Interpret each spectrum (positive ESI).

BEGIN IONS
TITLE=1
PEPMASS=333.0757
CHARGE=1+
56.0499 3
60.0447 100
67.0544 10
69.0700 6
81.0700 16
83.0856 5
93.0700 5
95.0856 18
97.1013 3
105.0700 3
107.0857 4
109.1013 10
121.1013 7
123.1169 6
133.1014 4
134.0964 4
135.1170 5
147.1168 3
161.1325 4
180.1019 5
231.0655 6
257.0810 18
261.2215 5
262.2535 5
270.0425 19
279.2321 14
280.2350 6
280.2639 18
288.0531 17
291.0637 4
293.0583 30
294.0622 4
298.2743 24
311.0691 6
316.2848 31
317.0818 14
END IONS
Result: The ion is C20H13O5+. This scan alone may not settle the call. Some main peaks are unassigned, so the spectrum may be mixed. Elutes at 4.5 min.

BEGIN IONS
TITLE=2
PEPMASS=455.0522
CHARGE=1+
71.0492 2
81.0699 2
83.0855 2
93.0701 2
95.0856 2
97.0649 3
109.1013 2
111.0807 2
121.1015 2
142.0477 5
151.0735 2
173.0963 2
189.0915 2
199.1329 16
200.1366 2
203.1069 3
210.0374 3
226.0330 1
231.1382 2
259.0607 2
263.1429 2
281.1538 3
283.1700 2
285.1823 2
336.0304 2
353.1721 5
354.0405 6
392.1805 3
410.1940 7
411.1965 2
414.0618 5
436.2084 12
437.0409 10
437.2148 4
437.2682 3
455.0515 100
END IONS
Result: Best ion formula, uncertain: C19H16N2NaO8S+. This ion alone may not settle the call. Elutes at 4.5 min.

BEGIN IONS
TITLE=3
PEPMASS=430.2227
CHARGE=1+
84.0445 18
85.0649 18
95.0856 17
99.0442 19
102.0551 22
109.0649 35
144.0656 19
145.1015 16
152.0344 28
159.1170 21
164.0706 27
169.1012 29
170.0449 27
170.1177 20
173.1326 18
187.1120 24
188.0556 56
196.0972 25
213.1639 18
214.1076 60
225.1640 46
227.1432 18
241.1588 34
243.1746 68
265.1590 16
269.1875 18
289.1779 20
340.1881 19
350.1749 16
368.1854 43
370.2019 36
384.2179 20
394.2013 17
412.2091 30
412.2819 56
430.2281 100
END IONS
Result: Losses from the precursor: 2 H2O to 394.2013, CH2O2 to 384.2179, C2H4O2 to 370.2019, C8H13NO5 to 227.1432. Low-mass fragments fit 173.1326 C13H17+, 170.1177 C9H16NO2+, 170.0449 C7H8NO4+, 169.1012 C13H13+, 159.1170 C12H15+, 145.1015 C11H13+, 144.0656 C6H10NO3+, 109.0649 C7H9O+, 102.0551 C4H8NO2+, 99.0442 C5H7O2+, 95.0856 C7H11+, 85.0649 C5H9O+, 84.0445 C4H6NO+. Often a marker: 84.0445 (glutamate or glutamine fragment); isomers are possible. Elutes at 4.5 min.

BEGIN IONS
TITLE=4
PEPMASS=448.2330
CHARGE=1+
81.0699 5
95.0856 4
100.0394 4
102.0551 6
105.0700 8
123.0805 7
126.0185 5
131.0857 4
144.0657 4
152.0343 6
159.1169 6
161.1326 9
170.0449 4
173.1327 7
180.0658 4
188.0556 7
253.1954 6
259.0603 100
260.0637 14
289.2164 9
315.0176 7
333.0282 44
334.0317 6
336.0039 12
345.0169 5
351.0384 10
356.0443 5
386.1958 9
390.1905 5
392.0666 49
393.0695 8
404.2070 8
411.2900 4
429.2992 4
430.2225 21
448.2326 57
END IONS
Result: The ion is C24H34NO7+. This ion alone may not settle the call. Elutes at 4.4 min.

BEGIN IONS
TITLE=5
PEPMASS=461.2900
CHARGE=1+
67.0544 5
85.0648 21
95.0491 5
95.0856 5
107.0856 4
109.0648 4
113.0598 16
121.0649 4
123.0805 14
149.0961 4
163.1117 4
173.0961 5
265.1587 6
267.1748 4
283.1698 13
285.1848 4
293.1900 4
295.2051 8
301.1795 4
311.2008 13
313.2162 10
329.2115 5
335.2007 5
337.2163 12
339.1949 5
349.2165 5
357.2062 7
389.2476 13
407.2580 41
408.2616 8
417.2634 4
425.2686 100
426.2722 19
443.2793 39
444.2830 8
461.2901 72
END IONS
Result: Ion C27H41O6+, likely [M+H]+ of C27H40O6; structure open. Likely class: Steroids and steroid derivatives. Elutes at 4.5 min.
Fragment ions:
  461.2901 C27H41O6+ (precursor)
  443.2793 C27H39O5+ (H2O lost)
  425.2686 C27H37O4+ (2 H2O lost)
  407.2580 C27H35O3+ (3 H2O lost)
  389.2476 C27H33O2+ (H8O4 lost)
  357.2062 C22H29O4+
  349.2165 C24H29O2+
  329.2115 C21H29O3+
  313.2162 C21H29O2+
  311.2008 C21H27O2+
  301.1795 C19H25O3+
  295.2051 C21H27O+
  283.1698 C19H23O2+
  173.0961 C12H13O+
  123.0805 C8H11O+
  121.0649 C8H9O+
  113.0598 C6H9O2+
  95.0856 C7H11+
  95.0491 C6H7O+
  85.0648 C5H9O+
  67.0544 C5H7+

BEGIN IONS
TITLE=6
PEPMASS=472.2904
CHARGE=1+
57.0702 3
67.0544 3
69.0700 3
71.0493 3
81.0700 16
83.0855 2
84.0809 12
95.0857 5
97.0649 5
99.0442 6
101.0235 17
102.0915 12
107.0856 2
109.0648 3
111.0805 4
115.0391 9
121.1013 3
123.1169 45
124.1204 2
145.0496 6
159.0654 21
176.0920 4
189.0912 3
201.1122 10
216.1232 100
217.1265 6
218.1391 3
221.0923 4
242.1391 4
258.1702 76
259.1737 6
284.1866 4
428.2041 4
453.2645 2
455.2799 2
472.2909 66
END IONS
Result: Best ion formula, uncertain: C24H42NO8+. This scan alone may not settle the call. Elutes at 4.5 min.
Fragment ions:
  472.2909 C24H42NO8+ (precursor)
  258.1702 C13H24NO4+
  242.1391 C12H20NO4+
  216.1232 C10H18NO4+
  201.1122 C10H17O4+
  176.0920 C7H14NO4+
  159.0654 C7H11O4+
  145.0496 C6H9O4+
  123.1169 C9H15+
  115.0391 C5H7O3+
  102.0915 C5H12NO+
  101.0235 C4H5O3+
  99.0442 C5H7O2+
  97.0649 C6H9O+
  95.0857 C7H11+
  84.0809 C5H10N+
  81.0700 C6H9+

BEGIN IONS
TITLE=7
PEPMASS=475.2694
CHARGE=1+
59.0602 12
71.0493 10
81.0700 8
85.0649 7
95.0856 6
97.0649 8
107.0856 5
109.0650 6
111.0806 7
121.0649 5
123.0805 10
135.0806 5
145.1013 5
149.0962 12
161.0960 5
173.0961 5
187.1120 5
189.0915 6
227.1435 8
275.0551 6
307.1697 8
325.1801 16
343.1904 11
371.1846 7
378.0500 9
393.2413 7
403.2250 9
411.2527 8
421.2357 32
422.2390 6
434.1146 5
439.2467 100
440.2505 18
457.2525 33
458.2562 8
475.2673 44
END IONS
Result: The ion is C27H39O7+. Elutes at 4.6 min.

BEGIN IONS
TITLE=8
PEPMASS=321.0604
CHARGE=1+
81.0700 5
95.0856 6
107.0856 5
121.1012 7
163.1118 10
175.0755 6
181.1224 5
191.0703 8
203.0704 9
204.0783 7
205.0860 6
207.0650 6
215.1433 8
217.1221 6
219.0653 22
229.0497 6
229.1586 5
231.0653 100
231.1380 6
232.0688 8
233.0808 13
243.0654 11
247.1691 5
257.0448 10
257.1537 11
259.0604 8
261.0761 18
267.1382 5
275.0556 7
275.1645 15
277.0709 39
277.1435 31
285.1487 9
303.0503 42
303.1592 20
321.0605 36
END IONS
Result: Tentatively alternarian acid, COc1cc(O)c(C(=O)O)c(-c2c(C)cc(C(=O)O)oc2=O)c1 or a related isomer (C15H12O8, [M+H]+). Elutes at 4.4 min.
Ranked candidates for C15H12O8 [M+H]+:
  0.09 alternarian acid, COc1cc(O)c(C(=O)O)c(-c2c(C)cc(C(=O)O)oc2=O)c1
  0.05 Alternatain B, COc1cc(O)c(C(=O)O)c(-c2cc(=O)oc(C(=O)O)c2C)c1
  0.86 something else
Fragment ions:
  321.0605 C15H13O8+ (precursor)
  303.0503 C15H11O7+ (H2O lost)
  277.0709 C14H13O6+ (CO2 lost)
  275.0556 C14H11O6+ (CH2O2 lost)
  259.0604 C14H11O5+ (CH2O3 lost)
  257.0448 C14H9O5+ (CH2O2 + H2O lost)
  243.0654 C14H11O4+ (CH2O4 lost)
  233.0808 C13H13O4+ (C2O4 lost)
  231.0653 C13H11O4+ (C2H2O4 lost)
  229.0497 C13H9O4+ (C2H4O4 lost)
  219.0653 C12H11O4+
  207.0650 C11H11O4+
  205.0860 C12H13O3+
  203.0704 C12H11O3+
  191.0703 C11H11O3+
  175.0755 C11H11O2+

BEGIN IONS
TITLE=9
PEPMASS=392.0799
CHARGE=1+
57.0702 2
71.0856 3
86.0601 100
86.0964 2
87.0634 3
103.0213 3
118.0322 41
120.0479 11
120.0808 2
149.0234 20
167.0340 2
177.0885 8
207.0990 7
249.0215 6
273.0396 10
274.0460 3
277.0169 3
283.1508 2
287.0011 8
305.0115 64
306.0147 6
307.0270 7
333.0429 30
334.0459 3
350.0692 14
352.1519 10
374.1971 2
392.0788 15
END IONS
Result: Ion C18H18NO7S+, likely [M+H]+ of C18H17NO7S; structure open. Elutes at 4.5 min.
Fragment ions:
  392.0788 C18H18NO7S+ (precursor)
  350.0692 C16H16NO6S+ (C2H2O lost)
  333.0429 C16H13O6S+ (C2H5NO lost)
  307.0270 C14H11O6S+ (C4H7NO lost)
  305.0115 C14H9O6S+ (C4H9NO lost)
  273.0396 C14H9O6+
  249.0215 C12H9O4S+
  149.0234 C8H5O3+
  120.0479 C4H10NOS+
  118.0322 C4H8NOS+
  86.0601 C4H8NO+

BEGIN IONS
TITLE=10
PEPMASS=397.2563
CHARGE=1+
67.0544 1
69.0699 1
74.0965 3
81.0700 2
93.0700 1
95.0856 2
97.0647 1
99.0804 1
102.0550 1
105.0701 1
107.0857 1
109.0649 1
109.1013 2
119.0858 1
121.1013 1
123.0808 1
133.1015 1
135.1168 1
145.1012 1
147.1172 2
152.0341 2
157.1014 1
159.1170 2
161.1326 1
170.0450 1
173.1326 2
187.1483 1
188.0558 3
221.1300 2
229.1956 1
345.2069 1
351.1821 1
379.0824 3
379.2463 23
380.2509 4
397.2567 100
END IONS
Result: Ion C20H38NaO6+, likely [M+Na]+ of C20H38O6; structure open. Likely class: Prenol lipids. Elutes at 4.6 min.
Fragment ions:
  397.2567 C20H38NaO6+ (precursor)
  379.2463 C20H36NaO5+ (H2O lost)
  229.1956 C17H25+
  187.1483 C14H19+
  173.1326 C13H17+
  161.1326 C12H17+
  159.1170 C12H15+
  157.1014 C12H13+
  147.1172 C11H15+
  145.1012 C11H13+
  135.1168 C10H15+
  133.1015 C10H13+
  123.0808 C8H11O+
  119.0858 C9H11+
  109.1013 C8H13+
  109.0649 C7H9O+
  107.0857 C8H11+
  105.0701 C8H9+
  99.0804 C6H11O+
  97.0647 C6H9O+
  95.0856 C7H11+
  93.0700 C7H9+
  81.0700 C6H9+
  69.0699 C5H9+
  67.0544 C5H7+

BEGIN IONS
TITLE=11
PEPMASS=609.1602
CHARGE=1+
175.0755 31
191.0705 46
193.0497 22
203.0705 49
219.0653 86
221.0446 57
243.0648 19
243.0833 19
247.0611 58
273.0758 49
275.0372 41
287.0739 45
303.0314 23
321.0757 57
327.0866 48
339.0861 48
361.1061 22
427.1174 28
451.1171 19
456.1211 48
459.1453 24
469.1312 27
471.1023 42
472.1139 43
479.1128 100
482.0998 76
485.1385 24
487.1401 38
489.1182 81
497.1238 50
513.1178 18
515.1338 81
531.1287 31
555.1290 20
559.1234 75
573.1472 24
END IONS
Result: Best ion formula, uncertain: C31H29O13+. Elutes at 4.5 min.
Fragment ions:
  559.1234 C30H23O11+ (CH6O2 lost)
  555.1290 C31H23O10+ (3 H2O lost)
  531.1287 C29H23O10+ (C2H6O3 lost)
  515.1338 C29H23O9+ (C2H6O4 lost)
  513.1178 C29H21O9+ (C2H8O4 lost)
  497.1238 C29H21O8+
  489.1182 C27H21O9+
  487.1401 C28H23O8+
  482.0998 C28H18O8+•
  479.1128 C29H19O7+
  459.1453 C27H23O7+
  456.1211 C27H20O7+•
  451.1171 C28H19O6+
  427.1174 C26H19O6+
  339.0861 C19H15O6+
  327.0866 C18H15O6+
  321.0757 C19H13O5+
  273.0758 C15H13O5+
  247.0611 C13H11O5+
  243.0648 C14H11O4+
  221.0446 C11H9O5+
  219.0653 C12H11O4+
  203.0705 C12H11O3+
  193.0497 C10H9O4+
  191.0705 C11H11O3+
  175.0755 C11H11O2+

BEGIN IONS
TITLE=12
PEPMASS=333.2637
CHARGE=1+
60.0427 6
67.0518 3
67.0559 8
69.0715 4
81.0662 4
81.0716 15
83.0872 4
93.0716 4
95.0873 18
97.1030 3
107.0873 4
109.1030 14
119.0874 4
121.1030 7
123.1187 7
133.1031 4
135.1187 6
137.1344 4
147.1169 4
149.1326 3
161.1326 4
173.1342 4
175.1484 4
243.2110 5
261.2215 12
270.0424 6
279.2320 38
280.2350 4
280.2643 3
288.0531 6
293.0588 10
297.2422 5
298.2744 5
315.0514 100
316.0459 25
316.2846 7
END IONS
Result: Best ion formula, uncertain: C18H37O5+. This scan alone may not settle the call. Some main peaks are unassigned, so the spectrum may be mixed. Elutes at 4.6 min.

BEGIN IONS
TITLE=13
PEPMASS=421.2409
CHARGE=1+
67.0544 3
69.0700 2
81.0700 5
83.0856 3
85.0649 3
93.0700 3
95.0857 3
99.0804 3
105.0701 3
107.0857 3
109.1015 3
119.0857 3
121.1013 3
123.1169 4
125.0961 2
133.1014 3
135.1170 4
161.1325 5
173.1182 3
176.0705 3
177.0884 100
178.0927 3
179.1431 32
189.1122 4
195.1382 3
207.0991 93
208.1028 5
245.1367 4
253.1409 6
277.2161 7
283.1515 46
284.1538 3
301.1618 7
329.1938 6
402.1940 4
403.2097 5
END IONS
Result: Tentatively COCOCN(COC)c1nc(N(COC)COC)nc(N(COC)COC)n1 or a related isomer (C16H32N6O7, [M+H]+). Likely class: Organonitrogen compounds. Elutes at 4.5 min.
Ranked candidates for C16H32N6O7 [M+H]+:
  0.35 COCOCN(COC)c1nc(N(COC)COC)nc(N(COC)COC)n1
  0.65 something else
Fragment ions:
  329.1938 C13H25N6O4+ (C3H8O3 lost)
  301.1618 C11H21N6O4+
  245.1367 C8H17N6O3+
  207.0991 C8H11N6O+
  179.1431 C12H19O+
  177.0884 C7H9N6+
  161.1325 C12H17+
  135.1170 C10H15+
  81.0700 C6H9+

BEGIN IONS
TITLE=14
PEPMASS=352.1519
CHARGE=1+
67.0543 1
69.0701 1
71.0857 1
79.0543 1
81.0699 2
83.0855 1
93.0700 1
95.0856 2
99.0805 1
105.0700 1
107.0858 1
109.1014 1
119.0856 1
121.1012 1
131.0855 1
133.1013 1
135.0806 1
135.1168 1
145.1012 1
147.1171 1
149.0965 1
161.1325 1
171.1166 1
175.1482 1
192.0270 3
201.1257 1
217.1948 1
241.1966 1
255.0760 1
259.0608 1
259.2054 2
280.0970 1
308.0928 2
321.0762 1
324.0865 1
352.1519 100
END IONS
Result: Ion C19H23NNaO4+, likely [M+Na]+ of C19H23NO4; structure open. This ion alone may not settle the call. Elutes at 4.6 min.
Fragment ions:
  352.1519 C19H23NNaO4+ (precursor)
  201.1257 C12H18NaO+
  192.0270 C7H7NNaO4+
  175.1482 C13H19+
  171.1166 C13H15+
  161.1325 C12H17+
  149.0965 C10H13O+
  147.1171 C11H15+
  145.1012 C11H13+
  135.1168 C10H15+
  135.0806 C9H11O+
  133.1013 C10H13+
  131.0855 C10H11+
  119.0856 C9H11+
  109.1014 C8H13+
  107.0858 C8H11+
  105.0700 C8H9+
  99.0805 C6H11O+
  95.0856 C7H11+
  93.0700 C7H9+
  83.0855 C6H11+
  81.0699 C6H9+
  79.0543 C6H7+
  71.0857 C5H11+
  69.0701 C5H9+
  67.0543 C5H7+

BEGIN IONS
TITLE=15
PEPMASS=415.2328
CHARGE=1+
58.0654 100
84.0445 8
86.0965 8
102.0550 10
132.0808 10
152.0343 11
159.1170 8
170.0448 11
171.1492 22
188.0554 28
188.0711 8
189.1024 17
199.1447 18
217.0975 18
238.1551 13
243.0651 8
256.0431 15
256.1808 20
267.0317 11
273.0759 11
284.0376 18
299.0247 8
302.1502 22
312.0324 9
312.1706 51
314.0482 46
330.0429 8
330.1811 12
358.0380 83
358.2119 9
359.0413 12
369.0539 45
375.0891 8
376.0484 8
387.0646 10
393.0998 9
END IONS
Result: Likely Tentoxin, CC(C)CC1NC(=O)C(C)N(C)C(=O)CNC(=O)C(=Cc2ccccc2)N(C)C1=O or a close isomer (C22H30N4O4, [M+H]+). This scan alone may not settle the call. Elutes at 4.5 min.
Ranked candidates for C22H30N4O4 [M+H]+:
  0.19 Tentoxin, CC(C)CC1NC(=O)C(C)N(C)C(=O)CNC(=O)C(=Cc2ccccc2)N(C)C1=O
  0.81 something else
Fragment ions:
  358.2119 C20H28N3O3+ (C2H3NO lost)
  330.1811 C18H24N3O3+ (C4H7NO lost)
  312.1706 C18H22N3O2+
  302.1502 C16H20N3O3+
  256.1808 C16H22N3+
  243.0651 C14H11O4+
  238.1551 C12H20N3O2+
  217.0975 C12H13N2O2+
  199.1447 C10H19N2O2+
  189.1024 C11H13N2O+
  188.0711 C11H10NO2+
  171.1492 C9H19N2O+
  170.0448 C7H8NO4+
  159.1170 C12H15+
  152.0343 C7H6NO3+
  132.0808 C9H10N+
  102.0550 C4H8NO2+
  86.0965 C5H12N+
  84.0445 C4H6NO+
  58.0654 C3H8N+

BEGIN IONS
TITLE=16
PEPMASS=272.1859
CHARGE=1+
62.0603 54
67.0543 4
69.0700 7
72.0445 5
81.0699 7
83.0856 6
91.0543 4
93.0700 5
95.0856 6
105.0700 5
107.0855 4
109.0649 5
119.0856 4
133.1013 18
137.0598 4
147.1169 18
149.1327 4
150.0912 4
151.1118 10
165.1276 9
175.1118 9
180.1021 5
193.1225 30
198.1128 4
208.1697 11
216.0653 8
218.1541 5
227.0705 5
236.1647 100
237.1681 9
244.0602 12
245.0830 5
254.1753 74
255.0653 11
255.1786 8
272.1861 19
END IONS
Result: Tentatively the lipid NAE 12:2;O2 (C14H25NO4, [M+H]+). Elutes at 4.5 min.
Fragment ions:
  272.1861 C14H26NO4+ (precursor)
  254.1753 C14H24NO3+ (H2O lost)
  236.1647 C14H22NO2+ (2 H2O lost)
  218.1541 C14H20NO+ (3 H2O lost)
  208.1697 C13H22NO+ (CH2O2 + H2O lost)
  198.1128 C10H16NO3+ (C4H10O lost)
  193.1225 C12H17O2+ (C2H9NO2 lost)
  175.1118 C12H15O+ (C2H11NO3 lost)
  165.1276 C11H17O+
  151.1118 C10H15O+
  149.1327 C11H17+
  147.1169 C11H15+
  137.0598 C8H9O2+
  133.1013 C10H13+
  119.0856 C9H11+
  109.0649 C7H9O+
  107.0855 C8H11+
  105.0700 C8H9+
  95.0856 C7H11+
  93.0700 C7H9+
  91.0543 C7H7+
  83.0856 C6H11+
  81.0699 C6H9+
  72.0445 C3H6NO+
  69.0700 C5H9+
  67.0543 C5H7+
  62.0603 C2H8NO+

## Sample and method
Organism or sample type: Alternaria
Instrument: Q Exactive
Run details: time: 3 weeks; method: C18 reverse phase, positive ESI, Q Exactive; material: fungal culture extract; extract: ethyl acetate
Data set: Chemical and Genetic Fungal Diversity
